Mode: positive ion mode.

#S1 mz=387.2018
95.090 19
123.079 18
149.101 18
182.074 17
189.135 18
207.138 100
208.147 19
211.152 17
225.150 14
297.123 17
Ion C19H31O8+, likely [M+H]+ of C19H30O8; structure open. Eluted at 2.6 min.
Fragment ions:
182.074 = C13H10O+•
207.138 = C13H19O2+
208.147 = C13H20O2+•
225.150 = C13H21O3+
Ranked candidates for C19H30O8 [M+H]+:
Macarangioside D, CC(C=CC1C(CO)=CC(=O)CC1(C)C)OC1OC(CO)C(O)C(O)C1O, p=0.09
CC(=O)CCC1=C(C)C(=O)C(OC2OC(CO)C(O)C(O)C2O)CC1(C)C, p=0.06
CC(=O)C=C(O)C1=C(C)CC(OC2OC(CO)C(O)C(O)C2O)CC1(C)C, p=0.06
not listed, p=0.79

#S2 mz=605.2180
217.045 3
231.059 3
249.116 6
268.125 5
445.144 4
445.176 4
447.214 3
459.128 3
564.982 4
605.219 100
Best ion formula, uncertain: C28H38NaO13+. This scan alone may not settle the call. Eluted at 2.9 min.

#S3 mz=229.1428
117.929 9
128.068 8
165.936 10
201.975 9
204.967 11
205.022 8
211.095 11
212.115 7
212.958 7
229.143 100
Best ion formula, uncertain: C12H21O4+. This ion alone may not settle the call. Eluted at 3.0 min.

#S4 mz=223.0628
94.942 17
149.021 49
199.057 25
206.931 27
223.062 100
Reads as metal adduct ion. This scan alone may not settle the call. Eluted at 4.5 min.

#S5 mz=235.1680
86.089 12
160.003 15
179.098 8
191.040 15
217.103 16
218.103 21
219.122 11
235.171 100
Best ion formula, uncertain: C15H23O2+. This scan alone may not settle the call. Eluted at 5.9 min.

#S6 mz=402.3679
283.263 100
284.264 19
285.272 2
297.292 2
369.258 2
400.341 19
Candidate ion formulas, none certain: C22H48N3O3+ 0.13. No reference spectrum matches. Eluted at 6.0 min.

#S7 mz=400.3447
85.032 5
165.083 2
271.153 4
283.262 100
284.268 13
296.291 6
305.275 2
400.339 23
Best ion formula, uncertain: C23H46NO4+. Class: Fatty Acyls. This scan alone may not settle the call. Eluted at 6.1 min.
Fragment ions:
283.262 = C18H35O2+
400.339 = C23H46NO4+ precursor

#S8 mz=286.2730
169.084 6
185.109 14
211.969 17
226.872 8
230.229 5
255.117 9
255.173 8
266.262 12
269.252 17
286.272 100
Best ion formula, uncertain: C17H36NO2+. This scan alone may not settle the call. Eluted at 6.4 min.

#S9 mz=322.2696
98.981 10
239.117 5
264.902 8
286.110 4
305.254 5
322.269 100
The ion is C18H37NNaO2+. This ion alone may not settle the call. Eluted at 6.7 min.

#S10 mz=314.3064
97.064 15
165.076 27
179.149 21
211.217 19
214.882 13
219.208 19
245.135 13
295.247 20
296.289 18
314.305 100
Best ion formula, uncertain: C19H40NO2+. This scan alone may not settle the call. Eluted at 7.1 min.

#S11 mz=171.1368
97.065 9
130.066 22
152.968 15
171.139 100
Best ion formula, uncertain: C10H19O2+. Possibly formed in the source. Eluted at 7.3 min.

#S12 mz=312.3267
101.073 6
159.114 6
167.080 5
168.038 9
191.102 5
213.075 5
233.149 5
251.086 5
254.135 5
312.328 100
Best ion formula, uncertain: C20H42NO+. This scan alone may not settle the call. Eluted at 8.4 min.

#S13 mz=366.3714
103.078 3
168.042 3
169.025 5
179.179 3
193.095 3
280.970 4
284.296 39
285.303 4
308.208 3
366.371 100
Best ion formula, uncertain: C24H48NO+. Eluted at 8.6 min.
Fragment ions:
179.179 = C13H23+
284.296 = C18H38NO+ (C6H10 lost)
366.371 = C24H48NO+ precursor
Ranked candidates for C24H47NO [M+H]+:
N-cyclohexyloctadecanamide, CCCCCCCCCCCCCCCCCC(=O)NC1CCCCC1, p=0.20
not listed, p=0.80

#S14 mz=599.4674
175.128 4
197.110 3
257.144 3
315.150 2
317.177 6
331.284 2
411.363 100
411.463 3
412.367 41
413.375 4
Ion C38H63O5+, likely [M+H]+ of C38H62O5; structure open. Eluted at 9.0 min.
Fragment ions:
411.363 = C29H47O+
Ranked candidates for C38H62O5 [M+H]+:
CCC(CCC(C)C1CCC2C3C(=O)C=C4CC(OC(=O)CCCCCCCC(=O)O)CCC4(C)C3CCC12C)C(C)C (in silico), p=0.15
not listed, p=0.85

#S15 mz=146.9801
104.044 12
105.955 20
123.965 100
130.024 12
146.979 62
Reads as inorganic or metal-containing ion. Eluted at 9.5 min.

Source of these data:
Source: Homo sapiens
Acquired on: maXis
Preparation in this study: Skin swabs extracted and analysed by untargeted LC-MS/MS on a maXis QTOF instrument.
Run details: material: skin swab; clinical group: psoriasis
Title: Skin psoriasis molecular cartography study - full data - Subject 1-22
